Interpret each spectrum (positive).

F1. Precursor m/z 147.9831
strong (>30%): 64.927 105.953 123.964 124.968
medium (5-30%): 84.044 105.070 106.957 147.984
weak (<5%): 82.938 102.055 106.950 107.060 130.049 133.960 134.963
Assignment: Reads as inorganic or metal-containing ion. (p = 0.80). Retention 5.6 min.

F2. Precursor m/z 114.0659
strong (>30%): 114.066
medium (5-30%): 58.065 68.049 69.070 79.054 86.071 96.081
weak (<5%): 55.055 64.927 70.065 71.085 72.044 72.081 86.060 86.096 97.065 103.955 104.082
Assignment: Best ion formula, uncertain: C4H8N3O+. Retention 5.6 min.

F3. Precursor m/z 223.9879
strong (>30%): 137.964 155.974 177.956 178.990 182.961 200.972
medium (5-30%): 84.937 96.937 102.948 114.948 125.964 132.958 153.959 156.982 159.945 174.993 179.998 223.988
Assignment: Reads as inorganic or metal-containing ion. (p = 0.80). Retention 5.6 min.

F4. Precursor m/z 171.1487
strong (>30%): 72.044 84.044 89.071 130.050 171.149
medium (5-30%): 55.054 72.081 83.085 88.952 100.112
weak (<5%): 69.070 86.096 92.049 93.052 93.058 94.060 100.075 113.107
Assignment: Likely formula C9H18N2O ([M+H]+, ion C9H19N2O+). (p = 0.81). Retention 5.6 min.
Annotated peaks: 55.054 C4H7+; 72.044 C3H6NO+; 72.081 C4H10N+; 83.085 C6H11+; 84.044 C4H6NO+; 89.071 C3H9N2O+; 100.112 C6H14N+; 171.149 C9H19N2O+ (precursor)

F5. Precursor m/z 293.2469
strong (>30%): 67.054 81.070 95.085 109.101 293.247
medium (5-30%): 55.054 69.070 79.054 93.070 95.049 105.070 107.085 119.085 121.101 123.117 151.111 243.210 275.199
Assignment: Tentatively the lipid FA 18:3 methyl ester (C19H32O2, [M+H]+). (p = 0.59). Retention 5.6 min.
Annotated peaks: 55.054 C4H7+; 67.054 C5H7+; 69.070 C5H9+; 79.054 C6H7+; 81.070 C6H9+; 93.070 C7H9+; 95.049 C6H7O+; 95.085 C7H11+; 105.070 C8H9+; 107.085 C8H11+; 109.101 C8H13+; 119.085 C9H11+; 121.101 C9H13+; 123.117 C9H15+; 151.111 C10H15O+; 243.210 C18H27+; 293.247 C19H33O2+ (precursor)

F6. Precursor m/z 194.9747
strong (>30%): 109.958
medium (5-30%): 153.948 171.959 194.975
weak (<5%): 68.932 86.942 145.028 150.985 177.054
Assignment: Reads as inorganic or metal-containing ion. (p = 0.80). Retention 5.7 min.

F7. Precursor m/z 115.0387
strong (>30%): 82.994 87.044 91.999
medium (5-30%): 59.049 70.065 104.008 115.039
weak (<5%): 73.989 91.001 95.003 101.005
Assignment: Likely formula C5H6O3 ([M+H]+, ion C5H7O3+). Much of the strong signal is not assigned to this ion. Retention 5.7 min.

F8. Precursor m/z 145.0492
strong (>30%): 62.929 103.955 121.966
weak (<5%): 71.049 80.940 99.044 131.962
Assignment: Best ion formula, uncertain: C6H9O4+. Much of the strong signal is not assigned to this ion. Retention 5.7 min.

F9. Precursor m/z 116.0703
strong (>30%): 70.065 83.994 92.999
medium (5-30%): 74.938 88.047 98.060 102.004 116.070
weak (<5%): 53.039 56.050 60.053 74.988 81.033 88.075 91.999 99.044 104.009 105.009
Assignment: [M+H]+ of C5H9NO2, probably Proline, O=C(O)C1CCCN1. Retention 5.7 min.

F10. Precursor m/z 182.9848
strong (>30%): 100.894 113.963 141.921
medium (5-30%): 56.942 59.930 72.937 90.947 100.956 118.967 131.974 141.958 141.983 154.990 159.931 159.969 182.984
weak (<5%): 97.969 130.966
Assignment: Reads as inorganic or metal-containing ion. (p = 0.80). Retention 5.7 min.

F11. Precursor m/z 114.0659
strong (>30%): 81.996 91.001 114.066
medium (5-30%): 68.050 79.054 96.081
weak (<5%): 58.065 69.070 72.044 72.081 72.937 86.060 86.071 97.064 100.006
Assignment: Composition C4H8N3O+; not identified further. A better scan would help confirm this. Retention 5.8 min.

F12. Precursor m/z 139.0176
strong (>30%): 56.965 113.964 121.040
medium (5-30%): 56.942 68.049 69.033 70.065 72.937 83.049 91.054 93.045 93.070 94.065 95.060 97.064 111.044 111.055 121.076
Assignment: Reads as calcium adduct ion (CaC4H7N2O+). A better scan would help confirm this. (p = 0.90). Retention 5.8 min.

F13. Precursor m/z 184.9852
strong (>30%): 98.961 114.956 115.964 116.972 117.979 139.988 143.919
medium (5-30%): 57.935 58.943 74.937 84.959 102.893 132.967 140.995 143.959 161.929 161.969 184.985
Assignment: Reads as inorganic or metal-containing ion. (p = 0.80). Retention 5.8 min.

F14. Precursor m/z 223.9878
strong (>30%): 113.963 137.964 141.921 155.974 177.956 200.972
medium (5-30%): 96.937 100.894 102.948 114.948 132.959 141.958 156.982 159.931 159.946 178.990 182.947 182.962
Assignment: Reads as inorganic or metal-containing ion. (p = 0.80). Retention 5.8 min.

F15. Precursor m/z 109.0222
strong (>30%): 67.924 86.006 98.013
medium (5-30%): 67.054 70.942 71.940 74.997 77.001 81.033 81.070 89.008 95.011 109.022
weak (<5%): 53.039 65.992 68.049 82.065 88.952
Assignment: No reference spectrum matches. No confident formula. Retention 5.8 min.

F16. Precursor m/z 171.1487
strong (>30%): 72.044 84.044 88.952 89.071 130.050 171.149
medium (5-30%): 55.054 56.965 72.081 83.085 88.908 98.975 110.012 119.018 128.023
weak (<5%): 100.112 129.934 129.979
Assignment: Likely formula C9H18N2O ([M+H]+, ion C9H19N2O+). (p = 0.87). Retention 5.8 min.
Annotated peaks: 55.054 C4H7+; 72.044 C3H6NO+; 72.081 C4H10N+; 83.085 C6H11+; 84.044 C4H6NO+; 89.071 C3H9N2O+; 100.112 C6H14N+; 171.149 C9H19N2O+ (precursor)
Ranked candidates for C9H18N2O [M+H]+: 3-Cyclohexyl-1,1-dimethylurea, CN(C)C(=O)NC1CCCCC1: 0.46; something else: 0.54

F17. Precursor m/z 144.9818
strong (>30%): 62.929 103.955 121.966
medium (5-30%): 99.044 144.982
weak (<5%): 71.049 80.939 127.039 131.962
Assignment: Reads as inorganic or metal-containing ion. (p = 0.80). Retention 5.8 min.

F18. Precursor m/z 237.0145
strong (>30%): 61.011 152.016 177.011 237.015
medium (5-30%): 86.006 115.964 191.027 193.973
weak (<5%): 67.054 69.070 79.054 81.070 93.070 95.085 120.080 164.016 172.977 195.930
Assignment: Tentatively 2-(4,5-dihydro-1,3-thiazol-2-yl)-1,3-benzothiazol-6-ol, Oc1ccc2nc(C3=NCCS3)sc2c1 (C10H8N2OS2, [M+H]+). Likely class: Benzothiazoles. (p = 0.52). Retention 5.9 min.
Annotated peaks: 61.011 C2H5S+; 86.006 C3H4NS+; 152.016 C7H6NOS+; 164.016 C8H6NOS+; 177.011 C8H5N2OS+; 191.027 C9H7N2OS+; 237.015 C10H9N2OS2+ (precursor)
Ranked candidates for C10H8N2OS2 [M+H]+: 2-(4,5-dihydro-1,3-thiazol-2-yl)-1,3-benzothiazol-6-ol, Oc1ccc2nc(C3=NCCS3)sc2c1: 0.52; 2-(4,5-dihydro-1,3-thiazol-2-yl)-1,2-benzothiazol-3-one, O=c1c2ccccc2sn1C1=NCCS1: 0.04; 2-(4,5-dihydro-1,3-thiazol-2-yl)-1,3-benzothiazol-4-ol, Oc1cccc2sc(C3=NCCS3)nc12: 0.04; something else: 0.40

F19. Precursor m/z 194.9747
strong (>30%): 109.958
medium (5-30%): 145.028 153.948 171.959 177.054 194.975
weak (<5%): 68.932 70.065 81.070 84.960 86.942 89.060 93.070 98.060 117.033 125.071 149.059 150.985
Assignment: Reads as inorganic or metal-containing ion. A better scan would help confirm this. (p = 0.78). Retention 5.9 min.

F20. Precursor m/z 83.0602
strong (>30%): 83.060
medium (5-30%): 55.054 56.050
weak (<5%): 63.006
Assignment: Likely formula C4H6N2 ([M+H]+, ion C4H7N2+). Retention 5.9 min.

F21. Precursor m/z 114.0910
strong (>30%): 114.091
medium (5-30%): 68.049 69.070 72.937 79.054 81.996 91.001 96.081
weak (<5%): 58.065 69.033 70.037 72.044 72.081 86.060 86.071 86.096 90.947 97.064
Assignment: Composition C6H12NO+; not identified further. (p = 1.00). Retention 5.9 min.
Annotated peaks: 58.065 C3H8N+; 68.049 C4H6N+; 69.033 C4H5O+; 69.070 C5H9+; 72.044 C3H6NO+; 72.081 C4H10N+; 79.054 C6H7+; 86.060 C4H8NO+; 86.096 C5H12N+; 96.081 C6H10N+; 97.064 C6H9O+; 114.091 C6H12NO+ (precursor)
Ranked candidates: Caprolactam, OC1=NCCCCC1 as [M+H]+: 0.40; Aminocaproic acid, NCCCCCC(=O)O as [M+H-H2O]+: 0.05; Leucine, CC(C)CC(N)C(=O)O as [M+H-H2O]+: 0.03; something else: 0.52

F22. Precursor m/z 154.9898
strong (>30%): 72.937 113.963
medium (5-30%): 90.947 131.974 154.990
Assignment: Reads as inorganic or metal-containing ion. (p = 0.80). Retention 5.9 min.

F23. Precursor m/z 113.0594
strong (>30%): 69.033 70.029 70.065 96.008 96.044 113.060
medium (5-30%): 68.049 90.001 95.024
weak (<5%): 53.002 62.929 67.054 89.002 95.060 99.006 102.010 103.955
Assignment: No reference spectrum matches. No confident formula. By mass alone: 70.029 C3H4NO+, 69.033 C4H5O+, 68.049 C4H6N+. Retention 5.9 min.

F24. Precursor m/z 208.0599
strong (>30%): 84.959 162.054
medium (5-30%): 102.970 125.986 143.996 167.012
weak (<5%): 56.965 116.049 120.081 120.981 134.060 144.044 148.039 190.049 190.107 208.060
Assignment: Likely formula C10H9NO4 ([M+H]+, ion C10H10NO4+). Much of the strong signal is not assigned to this ion. Retention 5.9 min.

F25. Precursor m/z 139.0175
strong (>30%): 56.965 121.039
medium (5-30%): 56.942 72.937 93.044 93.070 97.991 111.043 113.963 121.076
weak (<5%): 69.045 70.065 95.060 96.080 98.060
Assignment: Reads as calcium adduct ion (CaC4H7N2O+). (p = 0.92). Retention 5.9 min.

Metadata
Sample origin: Mus musculus
Mass spectrometer: Q Exactive
Preparation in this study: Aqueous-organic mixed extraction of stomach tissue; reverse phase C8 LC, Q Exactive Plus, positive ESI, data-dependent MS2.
Material: stomach tissue
Method: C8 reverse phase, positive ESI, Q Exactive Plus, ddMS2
Data set: Mice GIMap Stomach Positive
Repository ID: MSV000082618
